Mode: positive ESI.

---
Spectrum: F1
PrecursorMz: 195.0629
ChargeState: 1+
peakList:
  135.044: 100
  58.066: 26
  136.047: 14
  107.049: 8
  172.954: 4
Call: By mass alone: 58.066 C3H8N+. No formula scored well. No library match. Observed at 0.7 min.

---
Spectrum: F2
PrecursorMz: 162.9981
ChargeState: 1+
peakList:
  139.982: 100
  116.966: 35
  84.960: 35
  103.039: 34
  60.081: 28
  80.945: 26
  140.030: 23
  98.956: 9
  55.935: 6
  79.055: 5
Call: Likely inorganic or metal-containing ion. Observed at 0.7 min.

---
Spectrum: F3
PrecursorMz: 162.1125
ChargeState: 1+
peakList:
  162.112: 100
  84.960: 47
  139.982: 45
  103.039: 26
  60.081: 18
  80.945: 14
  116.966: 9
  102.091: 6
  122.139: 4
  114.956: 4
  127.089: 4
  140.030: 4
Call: Composition C7H16NO3+; not identified further. Observed at 0.8 min.

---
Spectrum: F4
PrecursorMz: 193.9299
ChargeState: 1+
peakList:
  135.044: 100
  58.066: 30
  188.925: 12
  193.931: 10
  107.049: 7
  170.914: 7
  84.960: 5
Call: No formula scored well. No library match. Observed at 0.8 min.

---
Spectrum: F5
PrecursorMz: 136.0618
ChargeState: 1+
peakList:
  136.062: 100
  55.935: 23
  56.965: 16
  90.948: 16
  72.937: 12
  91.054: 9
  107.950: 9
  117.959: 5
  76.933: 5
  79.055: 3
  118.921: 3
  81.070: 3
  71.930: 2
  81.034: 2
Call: Likely inorganic or metal-containing ion. Observed at 0.9 min.

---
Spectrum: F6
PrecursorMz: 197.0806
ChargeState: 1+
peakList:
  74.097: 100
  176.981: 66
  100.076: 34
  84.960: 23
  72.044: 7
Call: Best ion formula, uncertain: C10H13O4+. This ion alone may not settle the call. Some main peaks are unassigned, so the spectrum may be mixed. Observed at 0.9 min.

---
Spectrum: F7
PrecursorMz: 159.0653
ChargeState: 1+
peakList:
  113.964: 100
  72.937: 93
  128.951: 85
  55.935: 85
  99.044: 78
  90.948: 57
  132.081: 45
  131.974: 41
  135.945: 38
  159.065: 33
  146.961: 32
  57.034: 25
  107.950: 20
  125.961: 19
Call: Best ion formula, uncertain: C7H11O4+. Some main peaks are unassigned, so the spectrum may be mixed. Observed at 0.9 min.

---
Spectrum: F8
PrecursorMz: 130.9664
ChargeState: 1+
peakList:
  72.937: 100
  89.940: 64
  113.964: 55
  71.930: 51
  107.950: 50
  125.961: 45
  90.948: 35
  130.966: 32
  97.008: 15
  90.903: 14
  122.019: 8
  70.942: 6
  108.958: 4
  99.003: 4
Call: Likely inorganic or metal-containing ion. Observed at 0.9 min.

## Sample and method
Organism: Mus musculus
Acquired on: Q Exactive
Preparation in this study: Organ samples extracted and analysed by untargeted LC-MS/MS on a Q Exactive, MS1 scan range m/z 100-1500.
Sex: female
Material: heart
Study: ABX 3D Mouse Plates 22-28
Tags: 3DMouse
